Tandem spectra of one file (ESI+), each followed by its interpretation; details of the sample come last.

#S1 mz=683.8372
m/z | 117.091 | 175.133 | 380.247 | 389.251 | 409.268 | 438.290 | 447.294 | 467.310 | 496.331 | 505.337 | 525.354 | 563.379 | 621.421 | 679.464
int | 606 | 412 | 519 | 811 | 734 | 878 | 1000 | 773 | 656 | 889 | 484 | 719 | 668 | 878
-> Low-mass fragments fit 117.091 C6H13O2+. Eluted at 11.5 min.

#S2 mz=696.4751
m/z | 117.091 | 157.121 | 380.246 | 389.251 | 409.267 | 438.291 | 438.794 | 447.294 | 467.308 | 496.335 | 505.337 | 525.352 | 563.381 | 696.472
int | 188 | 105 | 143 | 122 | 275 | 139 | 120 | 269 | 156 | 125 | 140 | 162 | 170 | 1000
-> Low-mass fragments fit 117.091 C6H13O2+. Eluted at 11.8 min.

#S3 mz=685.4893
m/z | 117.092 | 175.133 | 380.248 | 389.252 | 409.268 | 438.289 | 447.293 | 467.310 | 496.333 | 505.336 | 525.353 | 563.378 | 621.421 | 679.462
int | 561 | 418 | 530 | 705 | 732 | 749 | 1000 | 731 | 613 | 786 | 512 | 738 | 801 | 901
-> Low-mass fragments fit 117.092 C6H13O2+. Eluted at 11.6 min.

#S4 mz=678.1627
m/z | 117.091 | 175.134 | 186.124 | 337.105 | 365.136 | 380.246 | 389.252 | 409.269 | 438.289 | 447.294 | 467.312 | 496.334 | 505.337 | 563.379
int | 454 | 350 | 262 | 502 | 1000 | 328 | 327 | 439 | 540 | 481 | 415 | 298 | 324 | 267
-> Low-mass fragments fit 117.091 C6H13O2+. Eluted at 11.6 min.

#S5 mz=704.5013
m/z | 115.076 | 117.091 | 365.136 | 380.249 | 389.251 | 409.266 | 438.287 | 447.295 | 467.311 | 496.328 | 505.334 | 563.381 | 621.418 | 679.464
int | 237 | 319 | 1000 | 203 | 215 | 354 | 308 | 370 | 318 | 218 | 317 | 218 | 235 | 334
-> Low-mass fragments fit 117.091 C6H13O2+, 115.076 C6H11O2+. Eluted at 11.8 min.

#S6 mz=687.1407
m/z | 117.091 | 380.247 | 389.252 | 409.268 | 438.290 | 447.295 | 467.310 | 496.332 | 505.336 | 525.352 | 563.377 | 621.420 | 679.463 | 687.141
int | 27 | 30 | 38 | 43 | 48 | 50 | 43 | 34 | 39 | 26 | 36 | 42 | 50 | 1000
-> Low-mass fragments fit 117.091 C6H13O2+. Eluted at 11.7 min.

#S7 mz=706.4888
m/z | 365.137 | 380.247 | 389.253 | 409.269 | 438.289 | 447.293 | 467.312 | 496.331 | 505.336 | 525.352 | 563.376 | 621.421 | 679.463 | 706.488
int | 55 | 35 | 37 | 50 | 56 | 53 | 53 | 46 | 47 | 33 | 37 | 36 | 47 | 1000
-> No annotation. Eluted at 11.8 min.

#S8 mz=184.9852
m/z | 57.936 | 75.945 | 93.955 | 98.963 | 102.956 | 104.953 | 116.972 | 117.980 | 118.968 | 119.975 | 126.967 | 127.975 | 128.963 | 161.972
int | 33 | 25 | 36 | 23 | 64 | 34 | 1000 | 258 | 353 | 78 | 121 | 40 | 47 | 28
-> Reads as inorganic or metal-containing ion. Eluted at 11.6 min.

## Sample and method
Sample origin: Homo sapiens
MS platform: maXis
Study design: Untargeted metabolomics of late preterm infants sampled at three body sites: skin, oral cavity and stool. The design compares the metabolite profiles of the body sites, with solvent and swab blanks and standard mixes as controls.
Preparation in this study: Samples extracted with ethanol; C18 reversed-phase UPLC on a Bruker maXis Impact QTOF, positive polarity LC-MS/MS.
Material: oral cavity swab
Method: C18 RP-UPLC maXis Impact positive mode
Clinical group: healthy late preterm infant
